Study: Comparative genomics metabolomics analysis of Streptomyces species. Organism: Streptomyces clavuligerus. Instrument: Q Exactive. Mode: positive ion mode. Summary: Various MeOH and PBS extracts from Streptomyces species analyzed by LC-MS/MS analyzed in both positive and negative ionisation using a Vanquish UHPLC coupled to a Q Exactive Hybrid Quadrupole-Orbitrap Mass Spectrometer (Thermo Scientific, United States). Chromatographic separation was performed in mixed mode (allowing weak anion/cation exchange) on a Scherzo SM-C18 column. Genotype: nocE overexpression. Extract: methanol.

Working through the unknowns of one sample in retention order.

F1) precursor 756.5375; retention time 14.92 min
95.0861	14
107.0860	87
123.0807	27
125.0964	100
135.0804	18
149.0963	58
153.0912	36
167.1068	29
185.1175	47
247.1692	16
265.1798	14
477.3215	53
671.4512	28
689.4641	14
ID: Fragments with one fitting formula: 153.0912 C9H13O2+, 149.0963 C10H13O+, 135.0804 C9H11O+, 125.0964 C8H13O+, 123.0807 C8H11O+, 107.0860 C8H11+, 95.0861 C7H11+. Tentative formulas, best first: C38H79NO11P+ (100% of fragment height).

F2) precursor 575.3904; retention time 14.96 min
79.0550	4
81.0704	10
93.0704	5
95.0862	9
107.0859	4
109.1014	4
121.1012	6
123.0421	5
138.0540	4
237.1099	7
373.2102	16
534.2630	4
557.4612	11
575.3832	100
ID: Fragments with one fitting formula: 121.1012 C9H13+, 109.1014 C8H13+, 107.0859 C8H11+, 93.0704 C7H9+, 81.0704 C6H9+.

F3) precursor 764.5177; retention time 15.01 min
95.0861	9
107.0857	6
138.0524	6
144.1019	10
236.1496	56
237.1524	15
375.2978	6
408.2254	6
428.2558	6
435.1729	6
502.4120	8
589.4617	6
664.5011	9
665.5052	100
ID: Fragments with one fitting formula: 144.1019 C7H14NO2+, 107.0857 C8H11+, 95.0861 C7H11+.
